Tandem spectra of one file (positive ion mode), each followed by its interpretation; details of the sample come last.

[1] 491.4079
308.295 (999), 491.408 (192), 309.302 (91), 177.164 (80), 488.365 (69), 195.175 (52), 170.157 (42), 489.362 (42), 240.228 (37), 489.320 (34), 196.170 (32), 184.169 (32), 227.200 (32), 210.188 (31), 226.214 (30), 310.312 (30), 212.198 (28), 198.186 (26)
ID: The ion is C29H56NaO4+. Another ion of the same compound would help confirm this. Eluted at 6.8 min.

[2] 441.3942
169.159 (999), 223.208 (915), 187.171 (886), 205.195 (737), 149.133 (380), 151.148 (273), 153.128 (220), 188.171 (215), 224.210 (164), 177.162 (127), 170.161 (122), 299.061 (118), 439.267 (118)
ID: The ion is C27H53O4+. A better scan would help confirm this. Eluted at 6.8 min.

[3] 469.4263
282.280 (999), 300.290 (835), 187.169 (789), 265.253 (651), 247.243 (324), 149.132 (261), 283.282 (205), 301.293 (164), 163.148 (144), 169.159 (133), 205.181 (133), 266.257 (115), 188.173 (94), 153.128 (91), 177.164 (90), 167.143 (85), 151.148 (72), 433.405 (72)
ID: The ion is C29H57O4+. Class: Fatty Acyls. Confidence 0.99. Eluted at 6.9 min.
Peak formulas, by exact mass: m/z 149.132 C11H17+; m/z 151.148 C11H19+; m/z 153.128 C10H17O+; m/z 163.148 C12H19+; m/z 167.143 C11H19O+; m/z 169.159 C11H21O+; m/z 177.164 C13H21+; m/z 187.169 C11H23O2+; m/z 205.181 C11H25O3+; m/z 247.243 C18H31+; m/z 265.253 C18H33O+; m/z 433.405 C29H53O2+

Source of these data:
MS platform: maXis
Preparation in this study: Chemically synthesized acyl ester mixtures; LC-MS/MS on Bruker maXis HD Q-ToF, Kinetex polar C18 column, water/acetonitrile with 0.1% formic acid gradient, positive mode.
Study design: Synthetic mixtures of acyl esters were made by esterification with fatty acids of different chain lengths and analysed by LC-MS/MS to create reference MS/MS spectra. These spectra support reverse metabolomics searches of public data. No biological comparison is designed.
Run type: standard
Method: LC-MS/MS, maXis Q-ToF, positive mode
Material: synthetic acyl ester mixture with fatty acid C11:0
Data set: Synthetic mixtures of acyl esters
MassIVE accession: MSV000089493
